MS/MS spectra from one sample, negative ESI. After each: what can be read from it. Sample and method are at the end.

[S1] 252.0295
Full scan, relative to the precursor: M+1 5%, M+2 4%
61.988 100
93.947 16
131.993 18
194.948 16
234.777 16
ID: Candidate ion formulas, none certain: C6H10N3O6S- 0.28. Eluted at 5.5 min. Energy setting: 57.

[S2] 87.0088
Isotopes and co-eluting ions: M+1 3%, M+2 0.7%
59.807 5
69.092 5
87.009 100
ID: Composition C3H3O3-; not identified further. A better scan would help confirm this. Eluted at 5.3 min. Energy setting: 57.

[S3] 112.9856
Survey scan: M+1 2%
68.996 100 [CF3- loss of CO2]
112.985 3 [precursor]
ID: [M-H]- of C2HF3O2; best candidate, uncertain: Trifluoroacetic acid, O=C(O)C(F)(F)F. Class: Carboxylic acids and derivatives. A better scan would help confirm this. Estimated probability 0.54. Eluted at 5.3 min. Energy setting: 57.
Possible structures for C2HF3O2 [M-H]- (probability): 54% Trifluoroacetic acid, O=C(O)C(F)(F)F; 9% 2,2-difluoro-2-hydroxyacetyl fluoride, O=C(F)C(O)(F)F; 4% difluoromethyl carbonofluoridate, O=C(F)OC(F)F; 33% something else

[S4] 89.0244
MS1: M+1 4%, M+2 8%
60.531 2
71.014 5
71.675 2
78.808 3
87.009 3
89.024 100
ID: Composition C3H5O3-; not identified further. A better scan would help confirm this. Eluted at 5.6 min. Energy setting: 57.

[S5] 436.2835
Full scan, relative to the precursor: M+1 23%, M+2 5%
78.959 100 [O3P-]
140.011 12 [C2H7NO4P-]
152.996 3
196.038 7 [C5H11NO5P-]
237.221 2
239.239 11 [C16H31O-]
436.284 100 [precursor]
ID: A weak lead: LPE O-16:1, C21H44NO6P, [M-H]-. Estimated probability 0.51. Eluted at 5.3 min. Energy setting: 57.

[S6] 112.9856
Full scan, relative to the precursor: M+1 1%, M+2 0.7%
68.996 100 [CF3- loss of CO2]
112.986 4 [precursor]
ID: [M-H]- of C2HF3O2; best candidate, uncertain: Trifluoroacetic acid, O=C(O)C(F)(F)F. Class: Carboxylic acids and derivatives. A better scan would help confirm this. Estimated probability 0.51. Eluted at 5.7 min. Energy setting: 57.
Possible structures for C2HF3O2 [M-H]- (probability): 51% Trifluoroacetic acid, O=C(O)C(F)(F)F; 8% 2,2-difluoro-2-hydroxyacetyl fluoride, O=C(F)C(O)(F)F; 3% 3,3,4-trifluorodioxetane, FC1OOC1(F)F; 38% something else

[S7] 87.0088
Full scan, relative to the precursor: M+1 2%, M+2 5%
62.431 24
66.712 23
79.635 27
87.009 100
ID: Composition C3H3O3-; not identified further. A better scan would help confirm this. Eluted at 5.6 min. Energy setting: 57.

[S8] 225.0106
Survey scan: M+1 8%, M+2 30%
62.005 14
74.025 48 [C2H4NO2-]
136.823 13
143.046 34 [C5H7N2O3- loss of CH3ClS]
155.046 54 [C6H7N2O3- loss of H3ClS]
172.851 16
189.034 100 [C6H9N2O3S- loss of HCl]
204.989 26
ID: C6H10ClN2O3S-; most likely C6H10N2O3S as [M+Cl]-. No structure assigned. Class: Carboxylic acids and derivatives. Estimated probability 0.79. Eluted at 5.4 min. Energy setting: 57.
Possible structures for C6H10N2O3S [M+Cl]- (probability): 14% 2-[[(4R)-1,3-thiazolidine-4-carbonyl]amino]acetic acid, O=C(O)CNC(=O)C1CSCN1 (in silico); 86% something else

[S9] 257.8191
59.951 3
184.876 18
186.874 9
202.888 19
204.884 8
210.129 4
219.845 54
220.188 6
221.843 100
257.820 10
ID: Likely inorganic or metal-containing ion. Estimated probability 0.80. Eluted at 5.6 min. Energy setting: 57.

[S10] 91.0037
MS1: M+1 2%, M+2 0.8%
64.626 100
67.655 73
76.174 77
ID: Tentative composition C2H3O4-. A better scan would help confirm this. Some main peaks are unassigned, so the spectrum may be mixed. Eluted at 5.3 min. Energy setting: 57.

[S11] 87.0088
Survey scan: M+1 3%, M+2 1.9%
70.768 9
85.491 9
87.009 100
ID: Composition C3H3O3-; not identified further. A better scan would help confirm this. Eluted at 5.5 min. Energy setting: 57.

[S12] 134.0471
54.861 5
92.025 11 [C4H2N3- loss of CH2N2]
107.036 37 [C4H3N4- loss of HCN]
107.447 6
134.047 100 [precursor]
ID: [M-H]- of C5H5N5, probably Adenine, Nc1nc[nH]c2ncnc1-2. Estimated probability 0.80. Eluted at 5.2 min. Energy setting: 57.
Possible structures for C5H5N5 [M-H]- (probability): 80% Adenine, Nc1nc[nH]c2ncnc1-2; 4% 3H-imidazo[4,5-b]pyrazin-5-amine, Nc1cnc2nc[nH]c2n1; 4% 2-Aminopurine, Nc1ncc2[nH]cnc2n1; 12% something else

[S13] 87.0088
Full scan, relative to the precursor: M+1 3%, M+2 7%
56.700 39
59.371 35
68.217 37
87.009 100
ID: Composition C3H3O3-; not identified further. A better scan would help confirm this. Some main peaks are unassigned, so the spectrum may be mixed. Eluted at 5.7 min. Energy setting: 57.

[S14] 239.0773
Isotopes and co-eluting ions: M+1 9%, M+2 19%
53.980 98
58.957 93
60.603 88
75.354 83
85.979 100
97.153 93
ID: Tentative composition C8H15O8-. Some main peaks are unassigned, so the spectrum may be mixed. Eluted at 5.3 min. Energy setting: 57.

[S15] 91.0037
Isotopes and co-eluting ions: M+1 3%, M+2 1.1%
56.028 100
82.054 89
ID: Tentative composition C2H3O4-. A better scan would help confirm this. Some main peaks are unassigned, so the spectrum may be mixed. Eluted at 5.4 min. Energy setting: 57.

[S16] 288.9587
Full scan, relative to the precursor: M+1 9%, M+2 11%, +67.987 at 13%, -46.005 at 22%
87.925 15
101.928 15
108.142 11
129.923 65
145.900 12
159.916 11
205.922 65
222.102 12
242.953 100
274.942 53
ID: Likely inorganic or metal-containing ion. Estimated probability 0.80. Eluted at 5.5 min. Energy setting: 57.

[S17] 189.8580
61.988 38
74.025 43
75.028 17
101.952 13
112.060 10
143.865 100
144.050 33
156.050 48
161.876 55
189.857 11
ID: No annotation. The spectrum may be mixed. Eluted at 5.5 min. Energy setting: 57.

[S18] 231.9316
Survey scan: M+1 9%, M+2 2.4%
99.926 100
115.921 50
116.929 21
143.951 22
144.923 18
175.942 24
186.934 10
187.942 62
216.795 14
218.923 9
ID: Likely inorganic or metal-containing ion. Estimated probability 0.80. Eluted at 5.4 min. Energy setting: 57.

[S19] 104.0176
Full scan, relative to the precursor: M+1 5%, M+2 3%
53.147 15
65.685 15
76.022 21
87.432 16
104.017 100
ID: Tentative composition C3H6NOS-. A better scan would help confirm this. Eluted at 5.6 min. Energy setting: 57.

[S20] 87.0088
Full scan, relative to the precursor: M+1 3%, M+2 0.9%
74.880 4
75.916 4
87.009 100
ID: Composition C3H3O3-; not identified further. A better scan would help confirm this. Eluted at 5.3 min. Energy setting: 57.

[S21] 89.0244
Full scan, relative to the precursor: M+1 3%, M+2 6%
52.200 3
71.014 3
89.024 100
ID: Composition C3H5O3-; not identified further. A better scan would help confirm this. Eluted at 5.6 min. Energy setting: 57.

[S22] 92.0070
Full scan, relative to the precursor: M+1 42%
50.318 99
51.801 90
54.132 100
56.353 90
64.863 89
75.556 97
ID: Tentative composition C2H3O4-. What was isolated is the M+1 isotope of that ion. Eluted at 5.3 min. Energy setting: 57.

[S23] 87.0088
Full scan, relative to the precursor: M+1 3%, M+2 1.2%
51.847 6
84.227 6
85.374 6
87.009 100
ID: Composition C3H3O3-; not identified further. A better scan would help confirm this. Eluted at 5.4 min. Energy setting: 57.

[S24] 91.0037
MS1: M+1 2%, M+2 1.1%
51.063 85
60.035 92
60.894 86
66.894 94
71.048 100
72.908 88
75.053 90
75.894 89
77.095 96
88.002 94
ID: Tentative composition C2H3O4-. A better scan would help confirm this. Some main peaks are unassigned, so the spectrum may be mixed. Eluted at 5.5 min. Energy setting: 57.

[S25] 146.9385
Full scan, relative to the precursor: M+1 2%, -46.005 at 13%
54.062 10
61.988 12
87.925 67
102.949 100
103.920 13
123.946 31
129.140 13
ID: Likely inorganic or metal-containing ion. Estimated probability 0.80. Eluted at 5.5 min. Energy setting: 57.

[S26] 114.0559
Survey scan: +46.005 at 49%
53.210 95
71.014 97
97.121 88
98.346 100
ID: Tentative composition C5H8NO2-. A better scan would help confirm this. Some main peaks are unassigned, so the spectrum may be mixed. Eluted at 5.7 min. Energy setting: 57.

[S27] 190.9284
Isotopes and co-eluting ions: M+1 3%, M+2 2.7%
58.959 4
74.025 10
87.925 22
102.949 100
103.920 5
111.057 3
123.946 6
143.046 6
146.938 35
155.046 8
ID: Probably not a sample metabolite as such: iron adduct ion, FeC3H3O6-. Estimated probability 0.50. Eluted at 5.5 min. Energy setting: 57.

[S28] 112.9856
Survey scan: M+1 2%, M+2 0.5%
68.996 100 [CF3- loss of CO2]
112.985 4 [precursor]
ID: [M-H]- of C2HF3O2; best candidate, uncertain: Trifluoroacetic acid, O=C(O)C(F)(F)F. Class: Carboxylic acids and derivatives. A better scan would help confirm this. Estimated probability 0.54. Eluted at 5.5 min. Energy setting: 57.
Possible structures for C2HF3O2 [M-H]- (probability): 54% Trifluoroacetic acid, O=C(O)C(F)(F)F; 9% 2,2-difluoro-2-hydroxyacetyl fluoride, O=C(F)C(O)(F)F; 4% 3,3,4-trifluorodioxetane, FC1OOC1(F)F; 33% something else

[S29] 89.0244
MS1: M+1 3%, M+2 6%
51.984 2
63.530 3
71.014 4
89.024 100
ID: Tentative composition C3H5O3-. Eluted at 5.3 min. Energy setting: 57.

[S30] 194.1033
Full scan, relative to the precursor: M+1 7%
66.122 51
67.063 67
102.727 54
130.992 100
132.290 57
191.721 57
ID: Composition C7H16NO5-; not identified further. A better scan would help confirm this. Some main peaks are unassigned, so the spectrum may be mixed. Eluted at 5.4 min. Energy setting: 57.

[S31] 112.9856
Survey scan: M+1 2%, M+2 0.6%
68.996 100 [CF3- loss of CO2]
112.986 4 [precursor]
ID: [M-H]- of C2HF3O2; best candidate, uncertain: Trifluoroacetic acid, O=C(O)C(F)(F)F. Class: Carboxylic acids and derivatives. A better scan would help confirm this. Estimated probability 0.51. Eluted at 5.4 min. Energy setting: 57.
Possible structures for C2HF3O2 [M-H]- (probability): 51% Trifluoroacetic acid, O=C(O)C(F)(F)F; 8% 2,2-difluoro-2-hydroxyacetyl fluoride, O=C(F)C(O)(F)F; 3% difluoromethyl carbonofluoridate, O=C(F)OC(F)F; 38% something else

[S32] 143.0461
57.576 25
74.025 100 [C2H4NO2- loss of C3H3NO]
82.205 27
115.203 29
ID: C5H7N2O3-; most likely C5H8N2O3 as [M-H]-. No structure assigned. A better scan would help confirm this. Estimated probability 0.77. Eluted at 5.4 min. Energy setting: 57.

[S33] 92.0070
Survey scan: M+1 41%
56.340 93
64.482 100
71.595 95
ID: Tentative composition C2H3O4-. What was isolated is the M+1 isotope of that ion. Eluted at 5.4 min. Energy setting: 57.

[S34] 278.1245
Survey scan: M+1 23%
67.311 5
74.202 5
87.009 100 [C3H3O3-]
94.850 6
105.837 5
138.606 6
191.197 6
210.506 6
221.856 5
ID: Composition C11H20NO7-; not identified further. Estimated probability 0.95. Eluted at 5.2 min. Energy setting: 57.

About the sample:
Source: Homo sapiens; Rickettsia parkeri
Mass spectrometer: Thermo Q Exactive HF hybrid Orbitrap
Study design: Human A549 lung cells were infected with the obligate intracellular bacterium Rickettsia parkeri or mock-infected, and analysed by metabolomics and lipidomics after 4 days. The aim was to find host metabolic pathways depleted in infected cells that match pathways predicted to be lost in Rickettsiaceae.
Sample metadata: material: A549 cells; treatment: Rickettsia parkeri infection; time: 4 days; strain: A549; genotype: Rickettsia parkeri & human
Data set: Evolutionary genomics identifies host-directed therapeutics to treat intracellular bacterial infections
